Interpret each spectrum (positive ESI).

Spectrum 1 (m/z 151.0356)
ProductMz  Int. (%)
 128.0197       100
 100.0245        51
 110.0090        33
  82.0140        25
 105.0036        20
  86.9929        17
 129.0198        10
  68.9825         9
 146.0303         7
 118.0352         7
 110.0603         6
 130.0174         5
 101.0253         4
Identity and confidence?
Likely magnesium adduct ion: MgC5H7N2O2+. (p = 0.79). Eluted at 4.3 min.

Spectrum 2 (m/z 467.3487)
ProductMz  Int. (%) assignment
 414.3009       100 C26H40NO3+ (loss of 2 H2O + NH3)
 339.2680        25 C24H35O+ (loss of C2H12N2O4)
 415.3044        22
  76.0397        19 C2H6NO2+
 432.3115        13 C26H42NO4+ (loss of H2O + NH3)
 215.1799        12 C16H23+
 158.0815        12 C7H12NO3+
 321.2581        11 C24H33+ (loss of C2H14N2O5)
 128.9538        11
 201.1647         9 C15H21+
 149.1326         6 C11H17+
 433.3164         6
 175.1485         5 C13H19+
 161.1333         5 C12H17+
 262.9235         5
  91.8883         5
  64.9778         5
  85.0650         5  C5H9O+
 414.2730         5
 416.3077         5
 241.1047         4
Annotation?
[M+NH4]+ of C26H43NO5; probably Glycoursodeoxycholic acid, CC(CCC(=O)NCC(=O)O)C1CCC2C3C(O)CC4CC(O)CCC4(C)C3CCC12C or a near isomer. Class: Steroids and steroid derivatives. (p = 0.79). Eluted at 4.3 min.

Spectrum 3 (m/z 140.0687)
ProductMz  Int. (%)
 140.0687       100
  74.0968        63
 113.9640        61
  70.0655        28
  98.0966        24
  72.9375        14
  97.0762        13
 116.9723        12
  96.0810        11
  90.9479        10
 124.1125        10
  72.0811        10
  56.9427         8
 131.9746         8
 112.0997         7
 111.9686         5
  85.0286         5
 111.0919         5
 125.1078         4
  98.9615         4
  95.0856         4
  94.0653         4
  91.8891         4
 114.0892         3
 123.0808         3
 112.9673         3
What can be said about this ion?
By mass alone: 72.0811 C4H10N+, 70.0655 C4H8N+. Commonly read as 70.0655 (proline immonium), though other structures fit. Eluted at 4.4 min.

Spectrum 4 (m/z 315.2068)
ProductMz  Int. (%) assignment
 167.0858       100 C13H11+ (loss of C6H16N2O2)
 168.0891        18
 112.0760        13 C6H10NO+
  85.0286        12 C4H5O2+
 299.2213        12
  69.0702        12   C5H9+
  64.9778        11
  90.9768        11
 169.0652        10 C12H9O+ (loss of C7H18N2O)
  97.1014        10  C7H13+
 170.0685         9
  91.8881         9
 121.1013         9 C9H13+ (loss of C10H14N2O2)
 125.0965         9 C8H13O+ (loss of C11H14N2O)
 263.2015         9
 201.0923         8 C13H13O2+ (loss of C6H14N2)
 278.8922         8
  97.0652         8  C6H9O+
 293.0970         8
 275.7265         7
  81.0700         7   C6H9+
 247.1274         7
 202.1918         7
 165.1999         6
  79.0543         6   C6H7+
 163.1902         6
 110.8539         6
  80.0296         5
Annotation?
Best ion formula, uncertain: C19H27N2O2+. (p = 0.54). Eluted at 4.4 min.

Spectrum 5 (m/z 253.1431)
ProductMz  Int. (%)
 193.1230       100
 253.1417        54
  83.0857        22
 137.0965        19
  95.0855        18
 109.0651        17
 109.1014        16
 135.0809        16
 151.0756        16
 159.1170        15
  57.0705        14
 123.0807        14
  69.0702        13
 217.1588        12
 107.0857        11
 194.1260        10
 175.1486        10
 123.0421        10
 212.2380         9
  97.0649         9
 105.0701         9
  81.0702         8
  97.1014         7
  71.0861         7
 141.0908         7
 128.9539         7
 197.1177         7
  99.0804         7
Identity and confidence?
Losses from the precursor: C2H4O2 to 193.1230, C6H10O4 to 107.0857. By mass alone: 159.1170 C12H15+, 151.0756 C9H11O2+, 137.0965 C9H13O+, 135.0809 C9H11O+, 123.0807 C8H11O+, 109.1014 C8H13+, 109.0651 C7H9O+, 107.0857 C8H11+, 105.0701 C8H9+, 99.0804 C6H11O+, 97.1014 C7H13+, 97.0649 C6H9O+, 95.0855 C7H11+, 83.0857 C6H11+, 81.0702 C6H9+, 71.0861 C5H11+, 69.0702 C5H9+, 57.0705 C4H9+. Ranked ion formulas (unconfirmed): C14H21O4+, score 0.25. Eluted at 4.4 min.

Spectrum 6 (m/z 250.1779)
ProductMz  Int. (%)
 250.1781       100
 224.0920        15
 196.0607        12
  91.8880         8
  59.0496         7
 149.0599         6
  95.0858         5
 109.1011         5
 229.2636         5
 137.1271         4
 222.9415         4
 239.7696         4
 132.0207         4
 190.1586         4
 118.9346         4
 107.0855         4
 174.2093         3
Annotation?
Composition C13H25NNaO2+; not identified further. Another ion of the same compound would help confirm this. Eluted at 4.4 min.

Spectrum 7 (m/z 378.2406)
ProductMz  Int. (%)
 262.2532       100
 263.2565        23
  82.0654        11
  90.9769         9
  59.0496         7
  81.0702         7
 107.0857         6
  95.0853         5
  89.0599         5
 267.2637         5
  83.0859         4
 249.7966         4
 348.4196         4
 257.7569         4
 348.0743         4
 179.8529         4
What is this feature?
Composition C18H37NO5P+; not identified further. Some main peaks are unassigned, so the spectrum may be mixed. Eluted at 4.4 min.

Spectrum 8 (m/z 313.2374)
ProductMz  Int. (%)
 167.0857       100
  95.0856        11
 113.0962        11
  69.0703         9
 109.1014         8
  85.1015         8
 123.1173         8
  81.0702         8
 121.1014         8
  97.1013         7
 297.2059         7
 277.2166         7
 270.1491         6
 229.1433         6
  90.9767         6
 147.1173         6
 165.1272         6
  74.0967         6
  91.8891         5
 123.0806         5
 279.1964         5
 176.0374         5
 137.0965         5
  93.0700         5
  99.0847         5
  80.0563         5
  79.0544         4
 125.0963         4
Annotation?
C18H33O4+; most likely C18H32O4 as [M+H]+. No structure assigned. Eluted at 4.4 min.

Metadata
Organism or sample type: Homo sapiens
MS platform: Q Exactive
Study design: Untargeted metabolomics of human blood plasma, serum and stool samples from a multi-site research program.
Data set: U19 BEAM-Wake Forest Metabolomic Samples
Keywords: Serum, Plasma, Fecal
MassIVE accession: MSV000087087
